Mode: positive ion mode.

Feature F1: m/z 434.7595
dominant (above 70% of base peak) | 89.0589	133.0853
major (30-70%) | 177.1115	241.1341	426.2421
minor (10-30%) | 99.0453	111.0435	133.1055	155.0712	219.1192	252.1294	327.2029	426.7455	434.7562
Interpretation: Small ions: 99.0453 C5H7O2+, 89.0589 C4H9O2+. No formula scored well. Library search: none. Retention 3.3 min.

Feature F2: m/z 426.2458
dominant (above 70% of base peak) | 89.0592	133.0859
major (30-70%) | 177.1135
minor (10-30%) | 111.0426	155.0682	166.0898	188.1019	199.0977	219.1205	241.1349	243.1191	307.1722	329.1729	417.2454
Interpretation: Small ions: 89.0592 C4H9O2+. No formula scored well. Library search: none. Retention 3.3 min.

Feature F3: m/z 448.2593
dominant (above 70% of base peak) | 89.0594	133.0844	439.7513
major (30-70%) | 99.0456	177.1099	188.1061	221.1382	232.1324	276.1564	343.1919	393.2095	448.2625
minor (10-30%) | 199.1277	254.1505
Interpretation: Small ions: 89.0594 C4H9O2+. No formula scored well. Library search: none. Retention 3.4 min.

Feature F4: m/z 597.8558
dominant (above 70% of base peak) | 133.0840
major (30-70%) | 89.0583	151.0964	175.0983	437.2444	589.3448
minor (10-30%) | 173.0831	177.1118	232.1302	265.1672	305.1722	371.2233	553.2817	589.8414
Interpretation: Small ions: 89.0583 C4H9O2+. No formula scored well. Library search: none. Retention 3.4 min.

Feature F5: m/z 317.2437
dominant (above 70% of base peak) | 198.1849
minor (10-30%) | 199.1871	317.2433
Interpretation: Tentative formulas, best first: C16H33N2O4+, score 0.37. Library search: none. Retention 4.0 min.

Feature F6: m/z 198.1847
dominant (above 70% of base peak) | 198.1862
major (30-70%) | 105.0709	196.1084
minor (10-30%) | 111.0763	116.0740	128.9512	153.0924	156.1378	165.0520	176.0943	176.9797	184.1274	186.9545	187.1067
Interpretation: Mass differences fit C3H6 to 156.1378. No formula scored well. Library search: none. Retention 4.0 min.

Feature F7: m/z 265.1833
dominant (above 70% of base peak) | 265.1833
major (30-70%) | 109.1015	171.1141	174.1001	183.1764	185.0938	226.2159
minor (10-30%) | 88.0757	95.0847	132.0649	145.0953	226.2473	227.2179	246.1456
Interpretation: No formula scored well. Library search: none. Retention 4.3 min.

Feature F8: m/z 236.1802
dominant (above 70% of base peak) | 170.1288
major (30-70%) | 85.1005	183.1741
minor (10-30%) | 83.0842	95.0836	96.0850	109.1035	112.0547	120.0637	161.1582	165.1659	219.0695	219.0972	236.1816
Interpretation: Small ions: 85.1005 C6H13+. No formula scored well. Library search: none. Retention 4.4 min.

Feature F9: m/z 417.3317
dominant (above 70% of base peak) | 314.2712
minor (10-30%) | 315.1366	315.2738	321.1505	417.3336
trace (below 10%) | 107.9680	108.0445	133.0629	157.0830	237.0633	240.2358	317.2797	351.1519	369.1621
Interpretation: Tentative formulas, best first: C22H45N2O5+, score 0.10. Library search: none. Retention 4.5 min.

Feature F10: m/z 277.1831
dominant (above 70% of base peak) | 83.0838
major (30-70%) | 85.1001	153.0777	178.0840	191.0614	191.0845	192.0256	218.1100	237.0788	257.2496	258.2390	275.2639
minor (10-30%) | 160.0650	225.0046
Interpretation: Mass differences fit C3H9N to 218.1100. Small ions: 85.1001 C6H13+. No formula scored well. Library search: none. Retention 4.5 min.

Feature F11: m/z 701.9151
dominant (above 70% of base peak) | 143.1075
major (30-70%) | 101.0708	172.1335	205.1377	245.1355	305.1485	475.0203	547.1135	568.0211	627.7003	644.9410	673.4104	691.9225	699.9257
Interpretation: Small ions: 143.1075 C8H15O2+, 101.0708 C4H9N2O+. No formula scored well. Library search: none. Retention 4.5 min.

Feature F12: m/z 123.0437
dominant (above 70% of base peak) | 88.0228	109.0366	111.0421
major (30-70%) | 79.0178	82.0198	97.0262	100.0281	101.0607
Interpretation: Ion formula probably C7H7O2+. This spectrum alone may not be enough to confirm it. Some main peaks are unassigned, so the spectrum may be mixed. Retention 4.6 min.

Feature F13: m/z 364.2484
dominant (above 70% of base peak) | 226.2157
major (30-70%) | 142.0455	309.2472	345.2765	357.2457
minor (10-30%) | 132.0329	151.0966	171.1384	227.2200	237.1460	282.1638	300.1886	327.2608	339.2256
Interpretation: Ion formula probably C21H34NO4+. Some main peaks are unassigned, so the spectrum may be mixed. Retention 4.7 min.

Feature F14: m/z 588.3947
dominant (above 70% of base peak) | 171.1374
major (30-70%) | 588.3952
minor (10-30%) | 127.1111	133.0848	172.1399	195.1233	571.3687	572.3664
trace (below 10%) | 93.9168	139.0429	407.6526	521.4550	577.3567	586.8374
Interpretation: Mass differences fit NH3 to 571.3687. Tentative formulas, best first: C27H58NO12+, score 0.25. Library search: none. Retention 4.8 min.

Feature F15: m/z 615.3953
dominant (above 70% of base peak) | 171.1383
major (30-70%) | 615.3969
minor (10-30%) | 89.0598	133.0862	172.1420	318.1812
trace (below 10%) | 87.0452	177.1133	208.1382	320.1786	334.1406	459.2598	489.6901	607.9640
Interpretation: Small ions: 89.0598 C4H9O2+, 87.0452 C4H7O2+. No formula scored well. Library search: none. Retention 4.9 min.

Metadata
Study organism: Homo sapiens
MS platform: maXis
Material: personal beauty product
Method: UPLC-Q-TOF maXis positive mode
Project: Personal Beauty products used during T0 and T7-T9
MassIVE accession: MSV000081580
